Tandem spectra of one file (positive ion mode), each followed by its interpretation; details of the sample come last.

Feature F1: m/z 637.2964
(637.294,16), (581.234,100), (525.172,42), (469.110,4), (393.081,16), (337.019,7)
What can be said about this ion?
Candidate ion formulas, none certain: C31H45N2O12+ (score 0.17, explains 92%). Losses from the precursor: C4H8 to 581.234. Eluted at 1837 s.

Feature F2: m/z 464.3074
(447.280,53) C20H39N4O7+, (389.066,5), (292.291,2), (267.263,3), (181.023,100) C5H3N5O3+•, (171.135,10), (137.131,4), (123.115,7), (111.115,3), (109.100,10), (97.100,7), (95.084,11)
Which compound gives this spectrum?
Ion formula probably C20H42N5O7+. Confidence 0.51. Eluted at 1849 s.

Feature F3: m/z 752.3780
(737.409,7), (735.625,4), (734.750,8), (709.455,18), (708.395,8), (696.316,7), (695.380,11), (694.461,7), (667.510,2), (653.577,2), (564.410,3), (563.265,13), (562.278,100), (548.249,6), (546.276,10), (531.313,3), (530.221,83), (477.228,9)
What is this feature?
Candidate ion formulas, none certain: C38H59NO12P+ (score 0.09, explains 70%). Eluted at 1856 s.

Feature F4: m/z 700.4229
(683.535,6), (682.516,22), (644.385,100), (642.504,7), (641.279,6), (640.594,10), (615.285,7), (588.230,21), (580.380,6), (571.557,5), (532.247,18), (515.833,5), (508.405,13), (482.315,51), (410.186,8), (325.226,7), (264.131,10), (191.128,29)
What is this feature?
Not annotated. Eluted at 1861 s.

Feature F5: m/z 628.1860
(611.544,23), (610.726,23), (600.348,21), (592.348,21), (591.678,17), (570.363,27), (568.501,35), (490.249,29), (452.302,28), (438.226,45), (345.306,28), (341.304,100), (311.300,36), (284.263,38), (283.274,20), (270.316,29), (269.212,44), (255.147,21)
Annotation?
Ion formula probably C27H34NO16+. This scan alone may not settle the call. Some main peaks are unassigned, so the spectrum may be mixed. Eluted at 1862 s.

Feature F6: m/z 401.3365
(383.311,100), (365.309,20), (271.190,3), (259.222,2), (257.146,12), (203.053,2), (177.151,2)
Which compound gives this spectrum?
Ion formula probably C22H45N2O4+. This scan alone may not settle the call. Some main peaks are unassigned, so the spectrum may be mixed. Eluted at 1890 s.

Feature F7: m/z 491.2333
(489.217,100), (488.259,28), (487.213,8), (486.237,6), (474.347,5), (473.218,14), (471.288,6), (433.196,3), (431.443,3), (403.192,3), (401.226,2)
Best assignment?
Ion formula probably C32H31N2O3+. Eluted at 1916 s.

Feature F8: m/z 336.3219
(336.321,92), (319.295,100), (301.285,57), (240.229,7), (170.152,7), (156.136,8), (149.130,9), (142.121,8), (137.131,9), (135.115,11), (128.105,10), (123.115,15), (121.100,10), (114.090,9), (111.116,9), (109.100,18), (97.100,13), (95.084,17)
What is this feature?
Losses from the precursor: NH3 to 319.295, H2O + NH3 to 301.285. Eluted at 1944 s.

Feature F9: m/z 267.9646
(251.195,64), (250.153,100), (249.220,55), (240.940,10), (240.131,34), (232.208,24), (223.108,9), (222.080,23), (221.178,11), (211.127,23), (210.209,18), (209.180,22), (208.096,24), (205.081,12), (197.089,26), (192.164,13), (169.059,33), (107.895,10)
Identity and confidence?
Reads as inorganic or metal-containing ion. This scan alone may not settle the call. Confidence 0.78. Eluted at 1951 s.

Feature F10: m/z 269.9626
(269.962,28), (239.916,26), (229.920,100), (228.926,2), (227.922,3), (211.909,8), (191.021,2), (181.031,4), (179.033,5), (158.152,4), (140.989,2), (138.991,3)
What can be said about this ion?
Reads as inorganic or metal-containing ion. Confidence 0.80. Eluted at 1957 s.

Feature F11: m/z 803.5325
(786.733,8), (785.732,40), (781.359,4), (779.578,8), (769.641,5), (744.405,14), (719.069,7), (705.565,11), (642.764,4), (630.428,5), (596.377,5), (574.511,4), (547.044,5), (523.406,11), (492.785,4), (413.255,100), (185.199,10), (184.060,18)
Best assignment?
Ion formula probably C45H76N2O8P+. This scan alone may not settle the call. Eluted at 1978 s.

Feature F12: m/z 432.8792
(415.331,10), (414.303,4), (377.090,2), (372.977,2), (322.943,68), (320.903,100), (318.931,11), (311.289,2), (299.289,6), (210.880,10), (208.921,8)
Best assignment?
Reads as inorganic or metal-containing ion. Confidence 0.80. Eluted at 2022 s.

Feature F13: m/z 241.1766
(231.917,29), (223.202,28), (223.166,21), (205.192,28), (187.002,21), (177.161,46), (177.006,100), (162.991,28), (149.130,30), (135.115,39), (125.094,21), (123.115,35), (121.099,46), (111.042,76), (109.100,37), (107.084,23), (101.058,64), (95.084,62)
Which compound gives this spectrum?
Losses from the precursor: H2O to 223.166, CH2O2 + H2O to 177.161. Eluted at 2045 s.

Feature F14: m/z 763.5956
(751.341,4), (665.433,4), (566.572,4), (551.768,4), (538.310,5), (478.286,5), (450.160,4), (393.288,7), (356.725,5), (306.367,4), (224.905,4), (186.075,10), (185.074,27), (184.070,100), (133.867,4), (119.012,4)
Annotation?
Ion formula C41H84N2O8P+; adduct and structure open. This scan alone may not settle the call. Eluted at 2049 s.

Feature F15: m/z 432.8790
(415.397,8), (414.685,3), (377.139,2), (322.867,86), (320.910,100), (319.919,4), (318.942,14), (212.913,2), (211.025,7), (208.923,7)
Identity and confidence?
Reads as inorganic or metal-containing ion. This scan alone may not settle the call. Confidence 0.65. Eluted at 2084 s.

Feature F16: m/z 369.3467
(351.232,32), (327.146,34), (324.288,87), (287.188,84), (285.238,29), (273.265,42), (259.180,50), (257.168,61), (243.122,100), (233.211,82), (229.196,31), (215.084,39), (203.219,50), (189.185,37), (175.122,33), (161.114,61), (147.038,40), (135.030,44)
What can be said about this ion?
Losses from the precursor: C2H7N to 324.288. Eluted at 2110 s.

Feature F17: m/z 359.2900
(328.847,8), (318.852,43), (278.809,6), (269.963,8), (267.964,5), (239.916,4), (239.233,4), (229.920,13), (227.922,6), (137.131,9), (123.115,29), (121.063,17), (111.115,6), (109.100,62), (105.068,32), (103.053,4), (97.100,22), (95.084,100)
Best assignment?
Ion formula probably C22H40NaO2+. This ion alone may not settle the call. Eluted at 2134 s.

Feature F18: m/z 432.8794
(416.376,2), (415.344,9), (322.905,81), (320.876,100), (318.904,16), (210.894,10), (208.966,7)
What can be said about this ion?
Reads as inorganic or metal-containing ion. This scan alone may not settle the call. Confidence 0.78. Eluted at 2151 s.

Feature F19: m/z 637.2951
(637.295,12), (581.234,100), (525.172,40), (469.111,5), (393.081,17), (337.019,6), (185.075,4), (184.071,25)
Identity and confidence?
Candidate ion formulas, none certain: C34H46NaO10+ (score 0.08, explains 91%). Losses from the precursor: C4H8 to 581.234. Eluted at 2152 s.

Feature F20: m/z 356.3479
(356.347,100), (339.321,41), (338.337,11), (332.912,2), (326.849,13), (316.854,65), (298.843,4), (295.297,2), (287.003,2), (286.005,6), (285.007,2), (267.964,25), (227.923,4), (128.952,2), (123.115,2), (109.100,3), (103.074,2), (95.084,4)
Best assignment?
Losses from the precursor: NH3 to 339.321, H2O to 338.337. Eluted at 2166 s.

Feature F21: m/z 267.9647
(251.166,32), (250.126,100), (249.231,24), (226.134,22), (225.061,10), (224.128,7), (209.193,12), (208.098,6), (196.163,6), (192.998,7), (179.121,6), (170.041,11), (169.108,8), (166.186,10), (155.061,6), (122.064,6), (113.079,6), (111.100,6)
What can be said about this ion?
Reads as inorganic or metal-containing ion. This scan alone may not settle the call. Confidence 0.78. Eluted at 2170 s.

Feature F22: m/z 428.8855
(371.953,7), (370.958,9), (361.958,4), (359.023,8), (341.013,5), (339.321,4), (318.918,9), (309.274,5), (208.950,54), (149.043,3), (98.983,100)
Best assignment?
Reads as inorganic or metal-containing ion. Confidence 0.80. Eluted at 2175 s.

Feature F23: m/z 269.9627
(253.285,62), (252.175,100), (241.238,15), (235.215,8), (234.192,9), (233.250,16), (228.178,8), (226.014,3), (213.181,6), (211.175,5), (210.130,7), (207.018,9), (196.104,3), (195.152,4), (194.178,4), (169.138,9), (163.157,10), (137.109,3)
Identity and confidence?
Reads as inorganic or metal-containing ion. This scan alone may not settle the call. Confidence 0.78. Eluted at 2179 s.

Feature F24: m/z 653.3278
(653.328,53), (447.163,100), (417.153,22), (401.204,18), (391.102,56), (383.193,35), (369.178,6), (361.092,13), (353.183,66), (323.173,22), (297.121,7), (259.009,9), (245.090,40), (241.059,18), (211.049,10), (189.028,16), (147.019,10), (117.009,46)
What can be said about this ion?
Candidate ion formulas, none certain: C32H49N2O12+ (score 0.08, explains 96%). Eluted at 2198 s.

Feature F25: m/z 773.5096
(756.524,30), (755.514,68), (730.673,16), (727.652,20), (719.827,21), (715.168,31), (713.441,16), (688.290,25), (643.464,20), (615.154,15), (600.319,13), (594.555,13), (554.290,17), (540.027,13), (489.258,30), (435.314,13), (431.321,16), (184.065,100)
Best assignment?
Ion formula probably C40H74N2O10P+. This scan alone may not settle the call. Eluted at 2206 s.

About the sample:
Species: Homo sapiens
Instrument: LTQ Orbitrap Velos
Study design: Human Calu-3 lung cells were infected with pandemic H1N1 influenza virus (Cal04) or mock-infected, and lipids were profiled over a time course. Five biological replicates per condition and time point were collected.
Material: cultured lung cells, lipid extract
Treatment: pandemic H1N1 influenza virus (Cal04)
Time: 24 h
Method: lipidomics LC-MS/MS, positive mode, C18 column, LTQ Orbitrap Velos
Strain: Calu-3
Extract: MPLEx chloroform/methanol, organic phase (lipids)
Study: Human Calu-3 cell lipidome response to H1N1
Keywords: omics, lipidomics, H7N9
